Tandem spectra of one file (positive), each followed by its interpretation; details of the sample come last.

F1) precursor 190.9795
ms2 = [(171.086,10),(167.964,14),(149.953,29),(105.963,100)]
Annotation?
Reads as inorganic or metal-containing ion. tR 0.8 min.

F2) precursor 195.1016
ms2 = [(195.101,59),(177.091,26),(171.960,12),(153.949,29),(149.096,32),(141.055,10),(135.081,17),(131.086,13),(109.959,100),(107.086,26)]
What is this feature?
Ion C11H15O3+, likely [M+H]+ of C11H14O3; structure open. tR 1.2 min.

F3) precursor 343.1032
ms2 = [(314.022,11),(313.987,19),(189.185,7),(181.049,100,"C9H9O4+"),(143.963,6),(140.047,8),(135.041,6),(113.843,6),(85.029,7,"C4H5O2+"),(71.005,6)]
Best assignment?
Best ion formula, uncertain: C15H19O9+. A better scan would help confirm this. tR 1.3 min.

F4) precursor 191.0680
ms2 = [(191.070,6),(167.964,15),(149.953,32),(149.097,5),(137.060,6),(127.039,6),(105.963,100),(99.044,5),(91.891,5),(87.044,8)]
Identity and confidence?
Composition C9H12NaO3+; not identified further. Another ion of the same compound would help confirm this. Much of the strong signal is not assigned to this ion. tR 1.7 min.

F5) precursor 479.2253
ms2 = [(285.113,7),(197.060,8,"C13H9O2+"),(185.081,12,"C9H13O4+"),(153.031,39,"C4H10O4P+"),(135.020,11,"C4H8O3P+"),(133.086,47,"C6H13O3+"),(109.005,99,"C2H6O3P+"),(107.049,10,"C7H7O+"),(89.060,100,"C4H9O2+"),(87.044,8,"C4H7O2+")]
Which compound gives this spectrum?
Ion C18H40O12P+, likely [M+H]+ of C18H39O12P; structure open. tR 2.2 min.
Possible structures for C18H39O12P [M+H]+ (probability): O=P(O)(O)CCOCCOCCOCCOCCOCCOCCOCCOCCO (in silico) (16%); tris[2-[2-(2-hydroxyethoxy)ethoxy]ethyl] phosphite, OCCOCCOCCOP(OCCOCCOCCO)OCCOCCOCCO (10%); not listed (74%)

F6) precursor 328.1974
ms2 = [(311.169,9,"C13H27O8+ (NH3 lost)"),(283.175,44,"C12H27O7+ (CH3NO lost)"),(177.112,14,"C8H17O4+ (piece *CCOCCOCCOCCO)"),(169.133,6),(133.086,51,"C6H13O3+ (piece *CCOCCOCCO)"),(118.086,5),(89.060,100,"C4H9O2+ (piece *CCOCCO)"),(73.029,57,"C3H5O2+"),(72.081,6),(70.066,9)]
Best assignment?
[M+NH4]+ of C13H26O8, probably O=COCCOCCOCCOCCOCCOCCO. Likely class: Carboxylic acids and derivatives. tR 2.2 min.
Possible structures for C13H26O8 [M+NH4]+ (probability): O=COCCOCCOCCOCCOCCOCCO (74%); not listed (26%)

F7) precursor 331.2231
ms2 = [(331.223,100,"C16H31N2O5+ (precursor)"),(209.117,8),(197.165,45,"C11H21N2O+"),(180.139,9,"C11H18NO+"),(154.159,10,"C10H20N+"),(137.132,16,"C10H17+"),(135.066,15,"C5H11O4+"),(117.055,16,"C5H9O3+"),(89.060,20,"C4H9O2+"),(71.050,9,"C4H7O+")]
Which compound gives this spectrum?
Best ion formula, uncertain: C16H31N2O5+. Another ion of the same compound would help confirm this. tR 2.5 min.

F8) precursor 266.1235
ms2 = [(203.092,14,"C9H15O5+ (CH5NO2 lost)"),(185.081,59,"C9H13O4+ (CH7NO3 lost)"),(147.029,5,"C5H7O5+"),(129.018,100,"C5H5O4+"),(111.008,4,"C5H3O3+")]
Which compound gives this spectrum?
[M+NH4]+ of C10H16O7; best candidate, uncertain: 2-(2-butoxy-2-oxoethyl)-2-hydroxybutanedioic acid, CCCCOC(=O)CC(O)(CC(=O)O)C(=O)O. tR 2.6 min.
Possible structures for C10H16O7 [M+NH4]+ (probability): 2-(2-butoxy-2-oxoethyl)-2-hydroxybutanedioic acid, CCCCOC(=O)CC(O)(CC(=O)O)C(=O)O (60%); not listed (40%)

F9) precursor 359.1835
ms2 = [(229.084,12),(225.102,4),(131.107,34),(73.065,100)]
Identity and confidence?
By mass alone: 131.107 C7H15O2+, 73.065 C4H9O+. Formula candidates: C14H32O8P+, score 0.37; C19H28NaO5+, score 0.10. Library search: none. tR 2.7 min.

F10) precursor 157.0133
ms2 = [(157.013,7,"C6H5O5+ (precursor)"),(139.003,99),(129.018,14,"C5H5O4+ (CO lost)"),(111.008,100,"C5H3O3+ (CH2O2 lost)"),(97.065,8),(95.086,9),(83.086,11),(69.070,11),(68.997,49,"C3HO2+ (C3H4O3 lost)"),(55.055,7)]
Identity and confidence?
Ion C6H5O5+, likely [M+H]+ of C6H4O5; structure open. tR 2.7 min.
Possible structures for C6H4O5 [M+H]+ (probability): 2-hydroxy-6-oxopyran-4-carboxylic acid, O=C(O)c1cc(O)oc(=O)c1 (3%); 2,5-Furandicarboxylic acid, O=C(O)c1ccc(C(=O)O)o1 (3%); 4-hydroxy-6-oxopyran-3-carboxylic acid, O=C(O)c1coc(=O)cc1O (3%); 4-hydroxy-6-oxopyran-2-carboxylic acid, O=C(O)c1cc(O)cc(=O)o1 (3%); not listed (88%)

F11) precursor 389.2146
ms2 = [(389.215,100,"C17H34NaO8+ (precursor)"),(359.113,12),(217.145,8,"C11H21O4+"),(181.049,17,"C9H9O4+"),(167.071,14,"C9H11O3+"),(163.112,10,"C11H15O+"),(131.049,9,"C9H7O+"),(125.097,9,"C8H13O+"),(123.080,14,"C8H11O+"),(81.070,10,"C6H9+")]
Best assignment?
Ion C17H34NaO8+, likely [M+Na]+ of C17H34O8; structure open. Another ion of the same compound would help confirm this. tR 3.2 min.

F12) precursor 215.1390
ms2 = [(215.139,100,"C10H19N2O3+ (precursor)"),(155.107,80,"C9H15O2+ (CH4N2O lost)"),(154.123,24,"C9H16NO+ (CH3NO2 lost)"),(109.101,10,"C8H13+"),(95.086,25,"C7H11+"),(85.040,13,"C3H5N2O+"),(71.013,11,"C3H3O2+"),(70.029,5,"C3H4NO+"),(67.055,6,"C5H7+"),(61.040,34)]
What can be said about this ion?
[M+H]+ of C10H18N2O3; best candidate, uncertain: Dethiobiotin, CC1NC(=O)NC1CCCCCC(=O)O. tR 3.2 min.
Possible structures for C10H18N2O3 [M+H]+ (probability): Dethiobiotin, CC1NC(=O)NC1CCCCCC(=O)O (59%); not listed (41%)

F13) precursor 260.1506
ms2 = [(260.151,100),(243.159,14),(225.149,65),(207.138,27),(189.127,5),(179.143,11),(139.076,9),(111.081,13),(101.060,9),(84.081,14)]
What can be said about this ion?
By mass alone: 139.076 C8H11O2+, 111.081 C7H11O+, 101.060 C5H9O2+, 84.081 C5H10N+. Possible markers: 84.081 (lysine or pipecolate immonium). Formula: undetermined. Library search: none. tR 3.2 min.

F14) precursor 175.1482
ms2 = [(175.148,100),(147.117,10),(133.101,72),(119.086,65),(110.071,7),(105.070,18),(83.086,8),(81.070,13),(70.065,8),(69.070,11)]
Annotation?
Precursor loses C2H4 to 147.117, C3H6 to 133.101, C4H8 to 119.086. By mass alone: 147.117 C11H15+, 133.101 C10H13+, 119.086 C9H11+, 105.070 C8H9+, 83.086 C6H11+, 81.070 C6H9+, 69.070 C5H9+. Formula: undetermined. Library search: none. tR 3.4 min.

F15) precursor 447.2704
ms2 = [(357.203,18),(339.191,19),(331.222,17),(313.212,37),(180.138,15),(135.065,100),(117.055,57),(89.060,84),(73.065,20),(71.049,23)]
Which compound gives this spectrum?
Formula candidates: C21H39N2O8+, score 0.54. Under C21H39N2O8+: assigned ions: 357.203 C17H29N2O6+, 313.212 C16H29N2O4+, 180.138 C11H18NO+, 135.065 C5H11O4+, 117.055 C5H9O3+, 89.060 C4H9O2+, 73.065 C4H9O+, 71.049 C4H7O+. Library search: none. tR 3.5 min.

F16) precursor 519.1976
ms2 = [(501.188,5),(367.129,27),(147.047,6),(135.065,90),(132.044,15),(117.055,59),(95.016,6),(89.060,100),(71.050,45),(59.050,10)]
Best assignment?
Formula candidates: C25H31N2O10+, score 0.84. If right, neutral C25H30N2O10, [M+H]+. Under C25H31N2O10+: main product ions: 501.188 C25H29N2O9+, 367.129 C20H19N2O5+, 135.065 C5H11O4+, 132.044 C8H6NO+, 117.055 C5H9O3+, 89.060 C4H9O2+, 71.050 C4H7O+, 59.050 C3H7O+. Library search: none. tR 3.6 min.

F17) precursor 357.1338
ms2 = [(357.134,15,"C20H21O6+ (precursor)"),(339.192,84),(296.186,25),(180.138,38),(160.060,18),(135.065,99,"C5H11O4+"),(117.055,73,"C5H9O3+"),(89.060,100,"C4H9O2+"),(71.050,40,"C4H7O+"),(59.050,15,"C3H7O+")]
What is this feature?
Composition C20H21O6+; not identified further. A better scan would help confirm this. tR 3.7 min.

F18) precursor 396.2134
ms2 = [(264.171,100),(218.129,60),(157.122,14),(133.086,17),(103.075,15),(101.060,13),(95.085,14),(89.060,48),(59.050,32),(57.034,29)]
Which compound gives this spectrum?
Precursor loses C5H8O4 to 264.171. Formula candidates: C19H30N3O6+, score 0.64. If right, neutral C19H29N3O6, [M+H]+. Under C19H30N3O6+: fragment formulas: 264.171 C14H22N3O2+, 218.129 C12H16N3O+, 157.122 C9H17O2+, 133.086 C6H13O3+, 103.075 C5H11O2+, 101.060 C5H9O2+, 95.085 C7H11+, 89.060 C4H9O2+, 59.050 C3H7O+, 57.034 C3H5O+. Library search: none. tR 3.8 min.

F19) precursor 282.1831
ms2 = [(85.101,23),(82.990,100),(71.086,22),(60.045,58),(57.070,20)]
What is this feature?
By mass alone: 85.101 C6H13+, 71.086 C5H11+, 60.045 C2H6NO+. Formula candidates: C12H29NO4P+, score 0.15. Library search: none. tR 3.9 min.

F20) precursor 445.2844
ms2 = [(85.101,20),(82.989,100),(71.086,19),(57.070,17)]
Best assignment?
By mass alone: 85.101 C6H13+, 71.086 C5H11+. Formula: undetermined. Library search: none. tR 3.9 min.

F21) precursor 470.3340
ms2 = [(177.113,5,"C8H17O4+"),(147.101,13,"C7H15O3+"),(133.086,46,"C6H13O3+"),(103.076,9,"C5H11O2+"),(101.060,8,"C5H9O2+"),(99.044,4,"C5H7O2+"),(89.060,100,"C4H9O2+"),(87.044,14,"C4H7O2+"),(73.029,11,"C3H5O2+"),(59.050,26,"C3H7O+")]
What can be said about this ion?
Ion C22H48NO9+, likely [M+NH4]+ of C22H44O9; structure open. tR 3.9 min.
Possible structures for C22H44O9 [M+NH4]+ (probability): C=CCOCCOCCOCCOCCOCCOCCOCCOCCOC(C)C (16%); not listed (84%)

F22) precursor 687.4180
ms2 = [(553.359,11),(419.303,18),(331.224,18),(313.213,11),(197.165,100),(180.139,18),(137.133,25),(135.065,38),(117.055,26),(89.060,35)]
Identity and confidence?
By mass alone: 137.133 C10H17+, 135.065 C5H11O4+, 117.055 C5H9O3+, 89.060 C4H9O2+. Possible markers: 89.060 (polyethylene glycol unit). Formula candidates: C33H59N4O11+, score 0.09. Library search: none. tR 3.9 min.

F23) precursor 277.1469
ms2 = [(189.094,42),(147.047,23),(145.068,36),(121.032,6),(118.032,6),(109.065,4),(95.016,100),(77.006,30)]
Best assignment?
Formula candidates: C13H25O4S+, score 0.81. If right, neutral C13H24O4S, [M+H]+. Under C13H25O4S+: assigned ions: 189.094 C9H17O2S+, 147.047 C6H11O2S+, 145.068 C7H13OS+, 121.032 C4H9O2S+, 109.065 C7H9O+, 95.016 C2H7O2S+, 77.006 C2H5OS+. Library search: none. tR 4.0 min.

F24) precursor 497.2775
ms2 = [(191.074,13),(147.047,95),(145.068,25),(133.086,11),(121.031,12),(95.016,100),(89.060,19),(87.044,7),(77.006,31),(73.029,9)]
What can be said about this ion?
By mass alone: 133.086 C6H13O3+, 89.060 C4H9O2+, 87.044 C4H7O2+, 73.029 C3H5O2+. Possible markers: 89.060 (polyethylene glycol unit). Formula: undetermined. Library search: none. tR 4.1 min.

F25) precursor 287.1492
ms2 = [(185.081,11,"C9H13O4+"),(157.013,5,"C6H5O5+"),(139.003,4),(129.018,100,"C5H5O4+"),(111.008,5,"C5H3O3+"),(57.070,11,"C4H9+")]
What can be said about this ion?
Ion C14H23O6+, likely [M+H]+ of C14H22O6; structure open. tR 4.2 min.

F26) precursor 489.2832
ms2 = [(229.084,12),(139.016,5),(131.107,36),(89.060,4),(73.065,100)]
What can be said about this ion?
By mass alone: 131.107 C7H15O2+, 73.065 C4H9O+. Formula candidates: C21H46O10P+, score 0.19. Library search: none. tR 4.2 min.

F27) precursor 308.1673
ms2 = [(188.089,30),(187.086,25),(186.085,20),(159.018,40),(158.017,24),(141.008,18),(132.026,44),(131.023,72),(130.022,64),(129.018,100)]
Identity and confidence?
Formula: undetermined. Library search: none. tR 4.2 min.

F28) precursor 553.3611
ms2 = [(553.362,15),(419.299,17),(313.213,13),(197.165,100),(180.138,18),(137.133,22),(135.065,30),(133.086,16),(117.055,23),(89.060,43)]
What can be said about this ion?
By mass alone: 137.133 C10H17+, 135.065 C5H11O4+, 133.086 C6H13O3+, 117.055 C5H9O3+, 89.060 C4H9O2+. Possible markers: 133.086 (polyethylene glycol unit), 89.060 (polyethylene glycol unit). Formula candidates: C26H54N2O8P+, score 0.33. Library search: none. tR 4.3 min.

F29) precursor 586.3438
ms2 = [(313.164,38,"C16H25O6+"),(283.176,15,"C12H27O7+"),(259.155,14,"C13H23O5+"),(185.081,77,"C9H13O4+"),(183.029,17,"C8H7O5+"),(177.113,12,"C8H17O4+"),(157.013,11,"C6H5O5+"),(133.086,36,"C6H13O3+"),(129.018,100,"C5H5O4+"),(89.060,80,"C4H9O2+")]
Which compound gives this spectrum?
Best ion formula, uncertain: C26H52NO13+. tR 4.3 min.

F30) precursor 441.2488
ms2 = [(253.143,60,"C14H21O4+"),(227.128,48,"C12H19O4+"),(151.112,65,"C10H15O+"),(133.101,100,"C10H13+"),(133.086,50,"C6H13O3+"),(125.096,60,"C8H13O+"),(109.101,60,"C8H13+"),(107.086,45,"C8H11+"),(97.101,56,"C7H13+"),(89.060,94,"C4H9O2+")]
What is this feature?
Best ion formula, uncertain: C23H37O8+. Another ion of the same compound would help confirm this. tR 4.3 min.

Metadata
Organism: Homo sapiens
Instrument: Q Exactive
Run details: material: skin swab
Data set: Pharm vs Control Skin study
